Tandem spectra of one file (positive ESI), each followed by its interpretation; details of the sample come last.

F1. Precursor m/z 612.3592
85.028	9 <C4H5O2+>
104.070	6 <C4H10NO2+>
127.039	9 <C6H7O3+>
153.018	4
177.055	5 <C10H9O3+>
187.060	4 <C8H11O5+>
195.028	8 <C9H7O5+>
196.031	4
219.028	4 <C11H7O5+>
292.264	4
303.086	18 <C16H15O6+>
304.090	23
310.274	11 <C19H36NO2+>
328.284	80 <C19H38NO3+>
346.295	100
364.305	62 <C19H42NO5+>
568.368	5 <C27H54NO11+>
612.357	5 <C28H54NO13+ (precursor)>
Annotation: Ion C28H54NO13+, likely [M+H]+ of C28H53NO13; structure open. (p = 0.84). RT = 9.8 min

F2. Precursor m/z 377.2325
81.069	11 <C6H9+>
91.054	8 <C7H7+>
119.085	8 <C9H11+>
123.044	10 <C7H7O2+>
125.059	16 <C7H9O2+>
131.085	8 <C10H11+>
137.059	11 <C8H9O2+>
139.039	9 <C7H7O3+>
153.054	100 <C8H9O3+>
161.059	14 <C10H9O2+>
163.074	8 <C10H11O2+>
167.069	11 <C9H11O3+>
169.049	30 <C8H9O4+>
175.075	11 <C11H11O2+>
179.069	23 <C10H11O3+>
189.090	8 <C12H13O2+>
193.086	47 <C11H13O3+>
205.085	8 <C12H13O3+>
Annotation: Ion C22H33O5+, likely [M+H]+ of C22H32O5; structure open. (p = 0.78). RT = 9.9 min

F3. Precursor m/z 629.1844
137.059	100 <C8H9O2+>
161.059	27 <C10H9O2+>
175.075	46 <C11H11O2+>
184.048	14 <C10H9NaO2+•>
187.075	23 <C12H11O2+>
199.075	27 <C13H11O2+>
211.935	5
219.080	7 <C16H11O+>
247.075	14 <C17H11O2+>
251.107	33
279.101	67 <C18H15O3+>
289.053	44
291.102	28
292.110	8
311.128	72 <C19H19O4+>
323.126	14 <C20H19O4+>
345.110	19 <C22H17O4+>
477.738	6
Annotation: Ion C29H34NaO14+, likely [M+Na]+ of C29H34O14; structure open. Likely class: 2-arylbenzofuran flavonoids. (p = 0.89). RT = 9.9 min.
Ranked candidates for C29H34O14 [M+Na]+: COc1cc(C2Oc3c(OC)cc(C=CCOC4OC(COC(=O)CC(=O)O)C(O)C(O)C4O)cc3C2CO)ccc1O (in silico) 14%; other 86%

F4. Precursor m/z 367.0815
235.076	10
248.047	6
259.038	10
263.070	52 <C17H11O3+>
278.059	5
289.050	7
291.065	65 <C18H11O4+>
306.052	23 <C18H10O5+•>
307.060	10 <C18H11O5+>
308.068	12
317.043	15
321.075	29 <C19H13O5+>
323.093	5
324.061	6
335.055	100 <C19H11O6+>
349.071	57
353.065	10 <C19H13O7+>
367.081	16 <C20H15O7+ (precursor)>
Annotation: Ion C20H15O7+, likely [M+H]+ of C20H14O7; structure open. (p = 0.90). RT = 9.9 min

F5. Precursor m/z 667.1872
85.028	10 <C4H5O2+>
105.017	4 <C3H5O4+>
109.027	4 <C6H5O2+>
127.038	10 <C6H7O3+>
145.050	3
153.018	35 <C7H5O4+>
171.028	22 <C7H7O5+>
189.039	4
195.029	6
261.042	5
273.076	100 <C15H13O5+>
297.076	4
Annotation: [M+H]+ of C30H34O17; a weak lead is 6''-O-Malonylnaringin, CC1OC(OC2C(Oc3cc(O)c4c(c3)OC(c3ccc(O)cc3)CC4=O)OC(COC(=O)CC(=O)O)C(O)C2O)C(O)C(O)C1O or something close to it. Likely class: Flavonoids. (p = 0.54). RT = 9.9 min.
Ranked candidates for C30H34O17 [M+H]+: 6''-O-Malonylnaringin, CC1OC(OC2C(Oc3cc(O)c4c(c3)OC(c3ccc(O)cc3)CC4=O)OC(COC(=O)CC(=O)O)C(O)C2O)C(O)C(O)C1O 54%; other 46%

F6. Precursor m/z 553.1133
121.028	11 <C7H5O2+>
269.081	4 <C16H13O4+>
399.049	18
401.064	4 <C23H13O7+>
405.098	8
414.072	4
415.083	8
433.091	23 <C24H17O8+>
436.094	7
464.090	11
476.088	17 <C29H16O7+•>
479.108	4
503.076	10
504.084	100 <C30H16O8+•>
505.092	66
507.107	14 <C30H19O8+>
520.081	7
535.102	37
Annotation: Ion C31H21O10+, likely [M+H]+ of C31H20O10; structure open. Likely class: Anthracenes. (p = 0.90). RT = 10.0 min

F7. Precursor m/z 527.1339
121.028	5 <C7H5O2+>
255.065	100 <C15H11O4+>
269.081	3
271.060	14 <C15H11O5+>
281.081	80 <C17H13O4+>
383.091	16 <C24H15O5+>
384.099	37 <C24H16O5+•>
389.102	4
401.102	6
509.122	11 <C30H21O8+>
Annotation: Ion C30H23O9+, likely [M+H]+ of C30H22O9; structure open. (p = 0.73). RT = 10.0 min

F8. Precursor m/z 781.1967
153.018	100 <C7H5O4+>
179.033	8 <C9H7O4+>
191.033	12 <C10H7O4+>
195.029	4
219.028	6 <C11H7O5+>
255.063	5 <C15H11O4+>
281.080	13 <C17H13O4+>
341.102	16 <C19H17O6+>
449.124	7
517.112	12 <C28H21O10+>
554.507	4
601.133	29 <C32H25O12+>
Annotation: Ion formula probably C38H37O18+. (p = 0.69). RT = 10.0 min

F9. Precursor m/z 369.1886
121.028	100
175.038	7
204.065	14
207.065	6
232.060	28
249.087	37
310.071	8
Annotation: No confident match or formula. RT = 10.1 min

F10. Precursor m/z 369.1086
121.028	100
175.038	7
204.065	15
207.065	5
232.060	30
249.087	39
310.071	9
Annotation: Formula candidates: C19H17N2O6+ (94% of fragment height); C17H19F2N2O3S+ (97% of fragment height). If right, neutral C19H16N2O6, [M+H]+. If C19H17N2O6+: main product ions: 310.071 C17H12NO5+, 249.087 C12H13N2O4+, 232.060 C12H10NO4+, 207.065 C11H11O4+, 204.065 C11H10NO3+, 175.038 C10H7O3+, 121.028 C7H5O2+. RT = 10.1 min

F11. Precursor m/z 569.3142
119.085	5 <C9H11+>
133.101	5 <C10H13+>
135.117	7 <C10H15+>
147.117	5 <C11H15+>
189.163	23 <C14H21+>
199.148	13 <C15H19+>
201.163	7 <C15H21+>
203.143	37 <C14H19O+>
203.179	7 <C15H23+>
207.174	28 <C14H23O+>
215.179	6 <C16H23+>
221.153	7 <C14H21O2+>
297.116	5
351.162	5 <C19H27O4S+>
407.330	7 <C29H43O+>
425.340	100 <C29H45O2+>
443.351	7 <C29H47O3+>
471.346	25 <C30H47O4+>
Annotation: Ion C30H49O8S+, likely [M+H]+ of C30H48O8S; structure open. (p = 0.88). RT = 10.1 min

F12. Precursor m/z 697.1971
85.028	11 <C4H5O2+>
105.018	3
109.028	3
127.039	10 <C6H7O3+>
151.075	6 <C9H11O2+>
153.018	44 <C7H5O4+>
159.029	3
171.029	34 <C7H7O5+>
177.055	20 <C10H9O3+>
179.034	12 <C9H7O4+>
195.029	16 <C9H7O5+>
219.029	10 <C11H7O5+>
245.044	5 <C13H9O5+>
261.039	8 <C13H9O6+>
263.055	9 <C13H11O6+>
285.076	5
303.086	100
327.087	4
Annotation: Ion formula C31H37O18+; adduct and structure open. Likely class: Flavonoids. (p = 0.99). RT = 10.1 min

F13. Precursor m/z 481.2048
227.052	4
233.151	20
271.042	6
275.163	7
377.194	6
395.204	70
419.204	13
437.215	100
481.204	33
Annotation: Ion C22H34NaO10+, likely [M+Na]+ of C22H34O10; structure open. RT = 10.1 min

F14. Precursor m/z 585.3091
145.100	9 <C11H13+>
147.116	10 <C11H15+>
159.116	5 <C12H15+>
173.132	6 <C13H17+>
175.148	14 <C13H19+>
177.163	5 <C13H21+>
187.147	15 <C14H19+>
199.147	18 <C15H19+>
201.163	7 <C15H21+>
203.142	48 <C14H19O+>
205.158	23 <C14H21O+>
223.168	7 <C14H23O2+>
297.113	5
397.166	5 <C20H29O6S+>
405.316	5 <C26H45OS+>
423.327	6 <C26H47O2S+>
441.335	100 <C29H45O3+>
487.341	23 <C30H47O5+>
Annotation: Ion C30H49O9S+, likely [M+H]+ of C30H48O9S; structure open. (p = 0.75). RT = 10.2 min

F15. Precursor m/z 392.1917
93.069	19 <C7H9+>
107.085	12 <C8H11+>
109.064	10 <C7H9O+>
121.064	28 <C8H9O+>
127.075	10 <C7H11O2+>
135.080	14 <C9H11O+>
147.116	34 <C11H15+>
157.101	14 <C12H13+>
161.132	9 <C12H17+>
165.127	13 <C11H17O+>
171.116	19 <C13H15+>
175.111	26 <C12H15O+>
189.127	34 <C13H17O+>
193.122	26 <C12H17O2+>
199.112	37 <C14H15O+>
207.138	19 <C13H19O2+>
217.122	100 <C14H17O2+>
235.133	39 <C14H19O3+>
Annotation: Likely CC(CC=CCC(C)C(CC(=O)O)OC(=O)CC(=O)O)C(O)CC(=O)O or a close isomer (C17H26O9, [M+NH4]+). (p = 0.73). RT = 10.3 min.
Ranked candidates for C17H26O9 [M+NH4]+: CC(CC=CCC(C)C(CC(=O)O)OC(=O)CC(=O)O)C(O)CC(=O)O 73%; other 27%

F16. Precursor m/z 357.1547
81.069	24 <C6H9+>
93.069	64 <C7H9+>
107.085	35 <C8H11+>
109.064	26 <C7H9O+>
119.085	30 <C9H11+>
121.064	53 <C8H9O+>
127.075	28 <C7H11O2+>
135.080	32 <C9H11O+>
145.101	30 <C11H13+>
147.116	88 <C11H15+>
157.101	42 <C12H13+>
171.117	71 <C13H15+>
173.096	23 <C12H13O+>
175.112	51 <C12H15O+>
189.127	78 <C13H17O+>
199.111	78 <C14H15O+>
217.122	100 <C14H17O2+>
235.133	26
Annotation: Ion C17H25O8+, likely [M+H]+ of C17H24O8; structure open. (p = 0.81). RT = 10.3 min

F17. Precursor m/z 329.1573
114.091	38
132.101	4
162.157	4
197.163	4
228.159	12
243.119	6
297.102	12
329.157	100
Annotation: Ion formula probably C14H26NaO7+. RT = 10.3 min

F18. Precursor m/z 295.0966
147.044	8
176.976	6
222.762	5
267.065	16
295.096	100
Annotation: Ion C18H15O4+, likely [M+H]+ of C18H14O4; structure open. RT = 10.3 min

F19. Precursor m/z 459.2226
81.070	7 <C6H9+>
95.085	17 <C7H11+>
107.085	10 <C8H11+>
109.101	74 <C8H13+>
119.085	24 <C9H11+>
121.101	11 <C9H13+>
123.080	12 <C8H11O+>
123.117	8 <C9H15+>
133.101	20 <C10H13+>
135.117	100 <C10H15+>
137.096	24 <C9H13O+>
149.133	12 <C11H17+>
151.112	10 <C10H15O+>
151.148	19 <C11H19+>
165.164	8 <C12H21+>
175.148	76 <C13H19+>
193.159	92 <C13H21O+>
211.169	33 <C13H23O2+>
Annotation: [M+H]+ of C22H34O10; a weak lead is CC1=CC(=O)CC(C)(C)C1CCC(C)OC1OC(COC(=O)CC(=O)O)C(O)C(O)C1O or something close to it. Likely class: Fatty Acyls. (p = 0.69). RT = 10.3 min.
Ranked candidates for C22H34O10 [M+H]+: CC1=CC(=O)CC(C)(C)C1CCC(C)OC1OC(COC(=O)CC(=O)O)C(O)C(O)C1O 69%; other 31%

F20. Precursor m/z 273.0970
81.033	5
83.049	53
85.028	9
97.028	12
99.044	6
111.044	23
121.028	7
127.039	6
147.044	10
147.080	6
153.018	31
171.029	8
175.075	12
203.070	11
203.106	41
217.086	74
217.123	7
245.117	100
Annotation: Mass differences fit C6H10O5 to 111.044. Low-mass fragments fit 127.039 C6H7O3+, 111.044 C6H7O2+, 99.044 C5H7O2+, 97.028 C5H5O2+, 85.028 C4H5O2+, 83.049 C5H7O+, 81.033 C5H5O+. RT = 10.3 min

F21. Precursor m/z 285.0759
93.070	2
95.085	4
133.101	2
134.943	2
149.133	5
175.148	3
182.880	2
189.163	2
203.177	3
225.091	2
242.057	15 <C14H10O4+•>
267.065	7
270.052	29 <C15H10O5+•>
278.944	2
285.075	100 <C16H13O5+ (precursor)>
Annotation: [M+H]+ of C16H12O5; a weak lead is Acacetin, COc1ccc(-c2cc(=O)c3c(O)cc(O)cc3o2)cc1 or something close to it. (p = 0.51). RT = 10.4 min.
Ranked candidates for C16H12O5 [M+H]+: Acacetin, COc1ccc(-c2cc(=O)c3c(O)cc(O)cc3o2)cc1 20%; Genkwanin, COc1cc(O)c2c(=O)cc(-c3ccc(O)cc3)oc2c1 8%; other 72%

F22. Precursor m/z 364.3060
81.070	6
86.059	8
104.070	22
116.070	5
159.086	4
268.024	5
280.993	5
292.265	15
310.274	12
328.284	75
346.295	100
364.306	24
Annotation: Ion C19H42NO5+, likely [M+H]+ of C19H41NO5; structure open. RT = 10.4 min

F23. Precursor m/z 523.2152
255.065	6 <C15H11O4+>
269.081	14 <C16H13O4+>
274.117	26 <C14H19NaO4+•>
275.125	8 <C14H20NaO4+>
305.099	3
317.172	7 <C17H26NaO4+>
361.112	5 <C15H21O10+>
361.162	100 <C20H25O6+>
383.092	4
384.100	7
398.117	4
436.170	24 <C22H28O9+•>
505.098	3
523.216	10 <C24H36NaO11+ (precursor)>
Annotation: Ion formula probably C24H36NaO11+. (p = 0.50). RT = 10.4 min

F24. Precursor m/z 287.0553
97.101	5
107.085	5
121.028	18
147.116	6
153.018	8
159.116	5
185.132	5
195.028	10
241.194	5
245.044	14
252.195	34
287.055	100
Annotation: Ion formula C15H11O6+; adduct and structure open. RT = 10.4 min

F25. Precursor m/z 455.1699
93.070	12 <C7H9+>
109.101	11 <C8H13+>
119.085	12 <C9H11+>
121.101	15 <C9H13+>
133.100	10 <C10H13+>
137.096	20 <C9H13O+>
145.028	14 <C9H5O2+>
159.116	12 <C12H15+>
173.132	26 <C13H17+>
175.148	12 <C13H19+>
177.054	100 <C10H9O3+>
257.189	26
275.201	24
294.051	15 <C17H10O5+•>
299.091	10 <C17H15O5+>
395.147	14 <C23H23O6+>
411.196	10
455.170	73 <C25H27O8+ (precursor)>
Annotation: Ion formula probably C25H27O8+. Possibly formed in the source. (p = 0.67). RT = 10.4 min

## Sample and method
Source: Sorghum bicolor
Instrument: Orbitrap Fusion
Sample: material: root; strain: accession PI56; method: HSS T3 reversed-phase LC, positive ESI, Orbitrap Fusion
Dataset: Sorghum Root Metabolomics
